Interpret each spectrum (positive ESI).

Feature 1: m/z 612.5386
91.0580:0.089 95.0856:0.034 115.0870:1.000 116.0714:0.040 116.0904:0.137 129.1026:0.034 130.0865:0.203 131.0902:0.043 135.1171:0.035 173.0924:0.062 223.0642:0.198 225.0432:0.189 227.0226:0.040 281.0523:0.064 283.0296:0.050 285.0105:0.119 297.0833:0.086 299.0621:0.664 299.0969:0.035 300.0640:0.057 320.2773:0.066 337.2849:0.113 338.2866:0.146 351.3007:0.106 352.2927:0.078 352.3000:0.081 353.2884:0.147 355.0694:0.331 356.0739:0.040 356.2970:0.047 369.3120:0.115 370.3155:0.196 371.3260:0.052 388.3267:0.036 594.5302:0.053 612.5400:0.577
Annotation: Composition C36H71N2O5+; not identified further. The selected precursor is its M+1 isotope peak. Retention 736 s.

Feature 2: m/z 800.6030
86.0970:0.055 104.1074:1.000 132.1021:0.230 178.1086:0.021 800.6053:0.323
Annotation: Ion formula probably C48H82NO8+. Retention 728 s.
Assigned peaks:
- 86.0970 C5H12N+
- 104.1074 C5H14NO+
- 132.1021 C6H14NO2+
- 800.6053 C48H82NO8+ (precursor)

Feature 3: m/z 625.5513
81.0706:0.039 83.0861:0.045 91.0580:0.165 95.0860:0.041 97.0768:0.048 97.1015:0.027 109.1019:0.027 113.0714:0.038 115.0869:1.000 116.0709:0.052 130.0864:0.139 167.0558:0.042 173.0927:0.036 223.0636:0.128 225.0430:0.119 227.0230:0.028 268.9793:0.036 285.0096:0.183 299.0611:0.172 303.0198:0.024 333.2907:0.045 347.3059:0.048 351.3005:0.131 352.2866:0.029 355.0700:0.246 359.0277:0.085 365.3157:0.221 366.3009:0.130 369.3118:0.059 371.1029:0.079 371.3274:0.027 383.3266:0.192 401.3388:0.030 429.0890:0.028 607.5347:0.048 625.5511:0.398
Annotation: C37H73N2O5+; most likely C37H72N2O5 as [M+H]+. No structure assigned. Likely class: Carboxylic acids and derivatives. Confidence 0.94. Retention 780 s.
Candidates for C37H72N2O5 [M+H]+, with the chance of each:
- Ornithine-containing lipid, CC(C)CCCCCCCCCCCC(=O)OC(CCCCCCCCCCCC(C)C)CC(=O)NC(CCCN)C(=O)O: 0.14
- CCCCCCCCCCCCCCCC(=O)OC(CCCCCCCC)CCCCCCC(=O)NC(CCCN)C(=O)O: 0.04
- none of these: 0.82
Assigned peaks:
- 83.0861 C6H11+
- 95.0860 C7H11+
- 97.0768 C5H9N2+
- 115.0869 C5H11N2O+
- 116.0709 C5H10NO2+
- 130.0864 C6H12NO2+
- 333.2907 C21H37N2O+
- 351.3005 C21H39N2O2+
- 365.3157 C22H41N2O2+
- 366.3009 C22H40NO3+
- 369.3118 C21H41N2O3+
- 383.3266 C22H43N2O3+
- 625.5511 C37H73N2O5+ (precursor)

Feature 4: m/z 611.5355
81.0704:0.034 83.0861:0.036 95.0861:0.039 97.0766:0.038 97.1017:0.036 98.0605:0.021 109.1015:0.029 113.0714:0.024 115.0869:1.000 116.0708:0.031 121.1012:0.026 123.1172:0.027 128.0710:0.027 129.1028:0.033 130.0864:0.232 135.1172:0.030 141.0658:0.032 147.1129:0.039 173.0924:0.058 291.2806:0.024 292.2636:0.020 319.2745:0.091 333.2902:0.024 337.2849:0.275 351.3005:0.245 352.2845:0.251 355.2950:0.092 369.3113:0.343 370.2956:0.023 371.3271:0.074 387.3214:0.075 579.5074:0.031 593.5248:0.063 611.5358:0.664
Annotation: Tentatively 5-amino-2-(7-octadecanoyloxytridecanoylamino)pentanoic acid, CCCCCCCCCCCCCCCCCC(=O)OC(CCCCCC)CCCCCC(=O)NC(CCCN)C(=O)O or a related isomer (C36H70N2O5, [M+H]+). Likely class: Carboxylic acids and derivatives. Confidence 0.53. Retention 745 s.
Assigned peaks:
- 115.0869 C5H11N2O+
- 130.0864 C6H12NO2+
- 173.0924 C7H13N2O3+
- 319.2745 C20H35N2O+
- 337.2849 C20H37N2O2+
- 351.3005 C21H39N2O2+
- 352.2845 C21H38NO3+
- 355.2950 C20H39N2O3+
- 369.3113 C21H41N2O3+
- 371.3271 C21H43N2O3+
- 387.3214 C21H43N2O4+
- 593.5248 C36H69N2O4+ (H2O lost)
- 611.5358 C36H71N2O5+ (precursor)

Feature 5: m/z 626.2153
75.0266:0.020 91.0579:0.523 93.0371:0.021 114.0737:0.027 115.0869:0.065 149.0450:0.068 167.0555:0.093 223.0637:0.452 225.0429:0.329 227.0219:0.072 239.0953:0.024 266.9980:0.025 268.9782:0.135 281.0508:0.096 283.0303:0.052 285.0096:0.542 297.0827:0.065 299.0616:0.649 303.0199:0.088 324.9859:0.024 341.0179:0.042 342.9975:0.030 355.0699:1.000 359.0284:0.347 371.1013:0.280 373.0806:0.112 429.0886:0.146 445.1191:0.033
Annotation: Reads as siloxane background ion. Confidence 0.95. Retention 779 s.

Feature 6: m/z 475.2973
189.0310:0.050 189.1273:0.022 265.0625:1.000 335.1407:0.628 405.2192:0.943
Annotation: Ion formula probably C28H44O4P+. Likely class: Organic phosphoric acids and derivatives. Confidence 0.85. Retention 704 s.
Assigned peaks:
- 189.0310 C7H10O4P+
- 265.0625 C13H14O4P+
- 335.1407 C18H24O4P+
- 405.2192 C23H34O4P+ (C5H10 lost)

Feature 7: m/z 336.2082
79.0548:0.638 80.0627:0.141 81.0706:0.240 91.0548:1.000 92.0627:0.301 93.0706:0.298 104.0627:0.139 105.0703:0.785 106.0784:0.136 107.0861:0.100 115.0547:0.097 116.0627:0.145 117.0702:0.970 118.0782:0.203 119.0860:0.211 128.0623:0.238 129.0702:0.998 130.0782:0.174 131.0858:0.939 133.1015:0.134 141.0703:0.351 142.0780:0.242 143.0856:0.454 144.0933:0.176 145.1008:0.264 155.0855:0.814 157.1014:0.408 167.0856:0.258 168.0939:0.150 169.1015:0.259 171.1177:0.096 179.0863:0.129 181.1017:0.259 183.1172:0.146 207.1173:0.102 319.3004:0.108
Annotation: Small ions: 169.1015 C13H13+, 157.1014 C12H13+, 155.0855 C12H11+, 145.1008 C11H13+, 143.0856 C11H11+, 141.0703 C11H9+, 133.1015 C10H13+, 131.0858 C10H11+, 129.0702 C10H9+, 119.0860 C9H11+, 117.0702 C9H9+, 115.0547 C9H7+, 107.0861 C8H11+, 105.0703 C8H9+, 93.0706 C7H9+, 91.0548 C7H7+, 81.0706 C6H9+, 79.0548 C6H7+. Commonly read as 91.0548 (benzyl or tropylium), though other structures fit. Formula candidates: C19H31NO2P+ (100% of fragment height). If right, neutral C19H30NO2P, [M+H]+. Retention 704 s.

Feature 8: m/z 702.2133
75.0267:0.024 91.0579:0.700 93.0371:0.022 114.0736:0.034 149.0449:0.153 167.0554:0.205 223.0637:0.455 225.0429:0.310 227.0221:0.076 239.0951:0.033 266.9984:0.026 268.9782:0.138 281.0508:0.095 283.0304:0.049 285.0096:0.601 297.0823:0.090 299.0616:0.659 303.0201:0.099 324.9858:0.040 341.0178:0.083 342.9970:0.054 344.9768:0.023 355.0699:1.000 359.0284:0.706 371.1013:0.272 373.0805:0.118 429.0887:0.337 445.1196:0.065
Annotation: Reads as siloxane background ion. Confidence 0.95. Retention 710 s.

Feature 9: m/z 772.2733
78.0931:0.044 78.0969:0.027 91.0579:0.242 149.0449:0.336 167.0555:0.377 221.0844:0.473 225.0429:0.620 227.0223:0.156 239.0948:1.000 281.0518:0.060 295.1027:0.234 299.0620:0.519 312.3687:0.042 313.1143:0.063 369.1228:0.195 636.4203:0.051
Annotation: Reads as siloxane background ion. Confidence 0.95. Retention 781 s.

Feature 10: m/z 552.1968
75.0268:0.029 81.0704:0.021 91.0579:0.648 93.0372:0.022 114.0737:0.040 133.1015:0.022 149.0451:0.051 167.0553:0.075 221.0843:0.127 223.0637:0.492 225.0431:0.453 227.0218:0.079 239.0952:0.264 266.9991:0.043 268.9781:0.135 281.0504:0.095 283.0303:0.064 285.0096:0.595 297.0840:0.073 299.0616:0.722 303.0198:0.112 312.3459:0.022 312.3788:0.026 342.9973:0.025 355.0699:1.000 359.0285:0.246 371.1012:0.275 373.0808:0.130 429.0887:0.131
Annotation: Reads as siloxane background ion. Confidence 0.95. Retention 729 s.

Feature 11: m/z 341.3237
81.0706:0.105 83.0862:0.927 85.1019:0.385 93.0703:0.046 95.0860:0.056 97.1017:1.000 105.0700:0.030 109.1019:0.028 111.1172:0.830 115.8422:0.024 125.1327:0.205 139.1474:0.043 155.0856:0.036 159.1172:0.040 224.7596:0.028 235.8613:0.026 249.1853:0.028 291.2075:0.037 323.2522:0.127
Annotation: C22H45S+; most likely C22H44S as [M+H]+. No structure assigned. Confidence 0.84. Retention 721 s.
Assigned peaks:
- 81.0706 C6H9+
- 83.0862 C6H11+
- 85.1019 C6H13+
- 95.0860 C7H11+
- 97.1017 C7H13+
- 111.1172 C8H15+
- 125.1327 C9H17+
- 139.1474 C10H19+

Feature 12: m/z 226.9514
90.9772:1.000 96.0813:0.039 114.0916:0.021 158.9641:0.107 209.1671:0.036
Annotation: Likely salt cluster ion: C3HO4F3Na3+. Confidence 0.97. Retention 733 s.

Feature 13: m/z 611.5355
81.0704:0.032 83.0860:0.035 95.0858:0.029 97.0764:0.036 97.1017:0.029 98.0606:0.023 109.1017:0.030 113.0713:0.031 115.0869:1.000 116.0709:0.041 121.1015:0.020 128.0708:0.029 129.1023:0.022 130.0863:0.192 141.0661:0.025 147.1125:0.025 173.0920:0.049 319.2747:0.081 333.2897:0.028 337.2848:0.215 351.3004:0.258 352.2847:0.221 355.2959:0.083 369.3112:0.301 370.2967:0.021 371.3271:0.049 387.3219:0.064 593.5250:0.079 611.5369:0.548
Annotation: Tentatively 5-amino-2-(7-octadecanoyloxytridecanoylamino)pentanoic acid, CCCCCCCCCCCCCCCCCC(=O)OC(CCCCCC)CCCCCC(=O)NC(CCCN)C(=O)O or a related isomer (C36H70N2O5, [M+H]+). Likely class: Carboxylic acids and derivatives. Confidence 0.53. Retention 772 s.
Assigned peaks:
- 115.0869 C5H11N2O+
- 116.0709 C5H10NO2+
- 130.0863 C6H12NO2+
- 173.0920 C7H13N2O3+
- 319.2747 C20H35N2O+
- 337.2848 C20H37N2O2+
- 351.3004 C21H39N2O2+
- 352.2847 C21H38NO3+
- 355.2959 C20H39N2O3+
- 369.3112 C21H41N2O3+
- 371.3271 C21H43N2O3+
- 387.3219 C21H43N2O4+
- 593.5250 C36H69N2O4+ (H2O lost)
- 611.5369 C36H71N2O5+ (precursor)

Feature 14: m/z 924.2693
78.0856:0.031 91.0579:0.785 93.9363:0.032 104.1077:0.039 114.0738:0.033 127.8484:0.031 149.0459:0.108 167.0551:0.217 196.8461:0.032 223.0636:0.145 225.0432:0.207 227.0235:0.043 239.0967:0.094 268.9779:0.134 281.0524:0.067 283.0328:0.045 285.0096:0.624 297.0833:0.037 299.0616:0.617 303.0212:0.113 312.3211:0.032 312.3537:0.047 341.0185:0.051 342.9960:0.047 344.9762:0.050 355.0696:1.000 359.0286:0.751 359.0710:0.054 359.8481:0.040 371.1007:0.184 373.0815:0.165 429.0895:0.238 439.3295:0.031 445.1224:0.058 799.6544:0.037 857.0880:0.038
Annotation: Reads as siloxane background ion. Confidence 0.95. Retention 753 s.

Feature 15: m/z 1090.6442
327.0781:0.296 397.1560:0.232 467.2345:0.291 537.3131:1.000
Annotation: Ion formula probably C66H94NO8P2+. Another ion of the same compound would help confirm this. Some main peaks are unassigned, so the spectrum may be mixed. Retention 737 s.

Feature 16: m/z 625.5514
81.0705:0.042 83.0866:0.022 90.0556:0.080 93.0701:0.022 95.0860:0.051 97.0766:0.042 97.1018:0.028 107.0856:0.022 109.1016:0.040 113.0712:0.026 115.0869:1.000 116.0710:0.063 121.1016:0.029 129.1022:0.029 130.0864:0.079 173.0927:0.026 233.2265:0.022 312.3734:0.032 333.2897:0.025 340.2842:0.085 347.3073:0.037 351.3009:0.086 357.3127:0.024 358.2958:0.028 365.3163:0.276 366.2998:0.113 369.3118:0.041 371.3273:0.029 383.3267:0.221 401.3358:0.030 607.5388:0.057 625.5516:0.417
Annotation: C37H73N2O5+; most likely C37H72N2O5 as [M+H]+. No structure assigned. Likely class: Carboxylic acids and derivatives. Confidence 0.98. Retention 726 s.
Candidates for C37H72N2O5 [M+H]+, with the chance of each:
- Ornithine-containing lipid, CC(C)CCCCCCCCCCCC(=O)OC(CCCCCCCCCCCC(C)C)CC(=O)NC(CCCN)C(=O)O: 0.14
- CCCCCCCCCCCCCCCC(=O)OC(CCCCCCCC)CCCCCCC(=O)NC(CCCN)C(=O)O: 0.04
- none of these: 0.82
Assigned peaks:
- 81.0705 C6H9+
- 90.0556 C3H8NO2+
- 95.0860 C7H11+
- 97.0766 C5H9N2+
- 115.0869 C5H11N2O+
- 116.0710 C5H10NO2+
- 130.0864 C6H12NO2+
- 340.2842 C20H38NO3+
- 351.3009 C21H39N2O2+
- 365.3163 C22H41N2O2+
- 366.2998 C22H40NO3+
- 369.3118 C21H41N2O3+
- 383.3267 C22H43N2O3+
- 625.5516 C37H73N2O5+ (precursor)

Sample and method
Study organism: Lingulodinium
Mass spectrometer: Q Exactive
This injection: material: seawater dissolved organic matter (PPL extracted); method: positive mode; setting: coastal pier, red tide bloom
Dataset: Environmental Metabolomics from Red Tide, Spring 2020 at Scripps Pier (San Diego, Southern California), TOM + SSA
